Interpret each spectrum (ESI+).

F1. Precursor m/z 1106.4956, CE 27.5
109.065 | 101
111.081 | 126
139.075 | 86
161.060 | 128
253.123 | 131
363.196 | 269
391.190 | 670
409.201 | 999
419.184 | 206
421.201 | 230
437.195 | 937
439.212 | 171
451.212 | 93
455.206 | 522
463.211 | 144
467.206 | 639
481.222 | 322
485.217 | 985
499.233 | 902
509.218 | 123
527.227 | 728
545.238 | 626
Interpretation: By mass alone: 111.081 C7H11O+, 109.065 C7H9O+.

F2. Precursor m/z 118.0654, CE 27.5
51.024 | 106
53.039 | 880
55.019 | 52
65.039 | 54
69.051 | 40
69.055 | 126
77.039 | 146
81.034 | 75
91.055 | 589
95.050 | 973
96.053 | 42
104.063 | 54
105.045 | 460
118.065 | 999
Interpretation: Best ion formula, uncertain: C8H8N+.
Peak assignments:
  118.065 = precursor
  91.055 = C7H7+
  77.039 = C6H5+
  65.039 = C5H5+
  53.039 = C4H5+
  51.024 = C4H3+

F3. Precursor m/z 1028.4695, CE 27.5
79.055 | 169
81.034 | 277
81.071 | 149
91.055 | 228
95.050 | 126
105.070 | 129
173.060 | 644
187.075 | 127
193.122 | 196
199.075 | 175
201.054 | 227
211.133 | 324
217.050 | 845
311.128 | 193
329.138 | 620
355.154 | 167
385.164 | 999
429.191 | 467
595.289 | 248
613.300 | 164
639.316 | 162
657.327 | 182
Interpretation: By mass alone: 105.070 C8H9+, 95.050 C6H7O+, 91.055 C7H7+, 81.071 C6H9+, 79.055 C6H7+.

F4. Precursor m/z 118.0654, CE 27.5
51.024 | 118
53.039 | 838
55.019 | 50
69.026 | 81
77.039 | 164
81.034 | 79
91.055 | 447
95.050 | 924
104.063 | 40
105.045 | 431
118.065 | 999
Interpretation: Best ion formula, uncertain: C8H8N+.
Peak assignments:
  91.055 = C7H7+
  77.039 = C6H5+
  53.039 = C4H5+
  51.024 = C4H3+

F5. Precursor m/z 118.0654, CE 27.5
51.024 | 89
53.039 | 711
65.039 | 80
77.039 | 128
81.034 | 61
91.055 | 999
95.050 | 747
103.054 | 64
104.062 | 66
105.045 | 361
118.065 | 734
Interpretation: Best ion formula, uncertain: C8H8N+.
Peak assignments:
  118.065 = precursor
  91.055 = C7H7+
  77.039 = C6H5+
  65.039 = C5H5+
  53.039 = C4H5+
  51.024 = C4H3+

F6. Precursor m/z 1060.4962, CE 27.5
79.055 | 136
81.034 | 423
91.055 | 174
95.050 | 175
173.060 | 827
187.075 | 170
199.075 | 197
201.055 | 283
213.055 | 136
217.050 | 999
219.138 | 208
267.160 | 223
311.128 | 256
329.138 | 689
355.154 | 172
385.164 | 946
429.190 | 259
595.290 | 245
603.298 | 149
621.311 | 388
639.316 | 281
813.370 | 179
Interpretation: By mass alone: 95.050 C6H7O+, 91.055 C7H7+.

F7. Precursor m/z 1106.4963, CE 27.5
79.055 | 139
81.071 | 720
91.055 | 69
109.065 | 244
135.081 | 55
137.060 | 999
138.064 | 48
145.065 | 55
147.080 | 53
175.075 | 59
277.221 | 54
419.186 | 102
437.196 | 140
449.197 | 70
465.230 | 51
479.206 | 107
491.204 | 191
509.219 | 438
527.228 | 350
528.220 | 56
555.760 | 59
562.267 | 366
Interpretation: By mass alone: 147.080 C10H11O+, 145.065 C10H9O+, 137.060 C8H9O2+, 135.081 C9H11O+, 109.065 C7H9O+.

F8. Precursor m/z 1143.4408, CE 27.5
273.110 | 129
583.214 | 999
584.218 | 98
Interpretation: Best ion formula, uncertain: C58H72NaO22+. Much of the strong signal is not assigned to this ion.

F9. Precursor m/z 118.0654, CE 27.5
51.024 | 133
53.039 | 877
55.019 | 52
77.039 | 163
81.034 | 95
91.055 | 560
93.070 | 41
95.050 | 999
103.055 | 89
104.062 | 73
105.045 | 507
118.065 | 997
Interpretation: Best ion formula, uncertain: C8H8N+.
Peak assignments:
  118.065 = precursor
  91.055 = C7H7+
  77.039 = C6H5+
  53.039 = C4H5+
  51.024 = C4H3+

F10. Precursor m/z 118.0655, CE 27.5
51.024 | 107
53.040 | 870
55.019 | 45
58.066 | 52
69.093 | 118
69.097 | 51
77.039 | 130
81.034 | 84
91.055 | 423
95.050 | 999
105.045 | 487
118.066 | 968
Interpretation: Best ion formula, uncertain: C8H8N+.

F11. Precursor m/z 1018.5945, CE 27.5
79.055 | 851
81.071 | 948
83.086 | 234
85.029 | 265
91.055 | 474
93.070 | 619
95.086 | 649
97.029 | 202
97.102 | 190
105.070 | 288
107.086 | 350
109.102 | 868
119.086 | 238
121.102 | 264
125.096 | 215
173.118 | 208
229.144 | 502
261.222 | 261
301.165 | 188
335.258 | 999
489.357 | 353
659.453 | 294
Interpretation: Best ion formula, uncertain: C51H88NO19+.
Peak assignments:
  659.453 = C39H63O8+
  489.357 = C30H49O5+
  335.258 = C21H35O3+
  301.165 = C15H25O6+
  261.222 = C18H29O+
  229.144 = C12H21O4+
  173.118 = C9H17O3+
  125.096 = C8H13O+
  121.102 = C9H13+
  119.086 = C9H11+
  109.102 = C8H13+
  107.086 = C8H11+
  105.070 = C8H9+
  97.102 = C7H13+
  97.029 = C5H5O2+
  95.086 = C7H11+
  93.070 = C7H9+
  91.055 = C7H7+
  85.029 = C4H5O2+
  83.086 = C6H11+
  81.071 = C6H9+
  79.055 = C6H7+

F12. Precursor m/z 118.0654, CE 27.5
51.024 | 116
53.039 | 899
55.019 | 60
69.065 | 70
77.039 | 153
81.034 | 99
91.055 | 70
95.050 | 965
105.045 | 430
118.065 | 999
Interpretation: Ion formula C8H8N+; adduct and structure open.

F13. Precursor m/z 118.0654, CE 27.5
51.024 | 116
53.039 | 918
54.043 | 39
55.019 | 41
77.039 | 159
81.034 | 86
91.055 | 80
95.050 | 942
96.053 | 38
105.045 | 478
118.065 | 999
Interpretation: Best ion formula, uncertain: C8H8N+.

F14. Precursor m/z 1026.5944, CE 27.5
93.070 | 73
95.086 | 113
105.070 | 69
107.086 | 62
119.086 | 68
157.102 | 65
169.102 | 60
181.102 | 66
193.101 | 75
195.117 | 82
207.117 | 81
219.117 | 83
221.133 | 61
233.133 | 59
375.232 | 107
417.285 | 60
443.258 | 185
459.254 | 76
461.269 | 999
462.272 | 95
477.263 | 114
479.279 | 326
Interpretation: By mass alone: 169.102 C13H13+, 157.102 C12H13+, 119.086 C9H11+, 107.086 C8H11+, 105.070 C8H9+, 95.086 C7H11+, 93.070 C7H9+.

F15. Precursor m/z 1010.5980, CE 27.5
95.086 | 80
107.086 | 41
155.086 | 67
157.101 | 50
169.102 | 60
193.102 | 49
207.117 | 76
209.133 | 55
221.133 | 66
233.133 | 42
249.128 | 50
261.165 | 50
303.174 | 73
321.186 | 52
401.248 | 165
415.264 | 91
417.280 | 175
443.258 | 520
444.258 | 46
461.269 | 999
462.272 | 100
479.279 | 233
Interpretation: By mass alone: 169.102 C13H13+, 155.086 C12H11+, 95.086 C7H11+.

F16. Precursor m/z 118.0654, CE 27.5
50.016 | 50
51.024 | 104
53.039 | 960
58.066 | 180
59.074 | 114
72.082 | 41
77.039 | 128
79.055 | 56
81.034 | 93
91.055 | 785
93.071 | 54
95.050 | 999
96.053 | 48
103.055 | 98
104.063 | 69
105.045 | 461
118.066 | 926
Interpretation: Best ion formula, uncertain: C8H8N+.
Peak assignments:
  118.066 = precursor
  91.055 = C7H7+
  79.055 = C6H7+
  77.039 = C6H5+
  53.039 = C4H5+
  51.024 = C4H3+

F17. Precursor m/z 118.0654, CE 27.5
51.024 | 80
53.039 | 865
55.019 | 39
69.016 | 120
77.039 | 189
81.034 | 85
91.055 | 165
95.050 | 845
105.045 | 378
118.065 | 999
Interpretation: Best ion formula, uncertain: C8H8N+. The call may need more than this one scan.

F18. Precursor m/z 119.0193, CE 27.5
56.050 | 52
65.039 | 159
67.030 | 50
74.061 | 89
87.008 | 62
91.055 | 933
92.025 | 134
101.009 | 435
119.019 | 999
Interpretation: Precursor loses H2O to 101.009.

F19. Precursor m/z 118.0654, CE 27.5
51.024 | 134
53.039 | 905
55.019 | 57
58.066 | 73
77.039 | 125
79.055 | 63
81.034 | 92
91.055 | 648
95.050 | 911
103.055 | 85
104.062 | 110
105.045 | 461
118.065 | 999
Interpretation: Best ion formula, uncertain: C8H8N+.
Peak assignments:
  118.065 = precursor
  91.055 = C7H7+
  79.055 = C6H7+
  77.039 = C6H5+
  53.039 = C4H5+
  51.024 = C4H3+

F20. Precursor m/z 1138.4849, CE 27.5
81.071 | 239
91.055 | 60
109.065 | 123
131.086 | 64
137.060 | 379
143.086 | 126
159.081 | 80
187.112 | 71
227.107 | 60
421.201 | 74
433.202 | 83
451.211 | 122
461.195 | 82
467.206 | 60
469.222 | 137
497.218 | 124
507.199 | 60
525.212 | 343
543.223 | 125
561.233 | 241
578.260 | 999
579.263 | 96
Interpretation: By mass alone: 143.086 C11H11+, 131.086 C10H11+, 109.065 C7H9O+, 91.055 C7H7+.

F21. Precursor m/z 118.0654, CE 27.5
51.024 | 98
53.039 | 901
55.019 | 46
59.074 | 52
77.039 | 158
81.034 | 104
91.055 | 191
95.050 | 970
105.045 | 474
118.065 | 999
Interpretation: Best ion formula, uncertain: C8H8N+.

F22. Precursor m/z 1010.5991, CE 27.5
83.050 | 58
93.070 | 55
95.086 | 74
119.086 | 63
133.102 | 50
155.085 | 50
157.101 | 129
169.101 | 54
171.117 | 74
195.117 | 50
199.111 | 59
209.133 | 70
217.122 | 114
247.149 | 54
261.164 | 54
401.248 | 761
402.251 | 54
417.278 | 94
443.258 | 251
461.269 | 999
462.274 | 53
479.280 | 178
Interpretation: By mass alone: 171.117 C13H15+, 157.101 C12H13+, 119.086 C9H11+, 95.086 C7H11+, 93.070 C7H9+.

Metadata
Study organism: Schisandra chinensis
Instrument: Q Exactive
Project: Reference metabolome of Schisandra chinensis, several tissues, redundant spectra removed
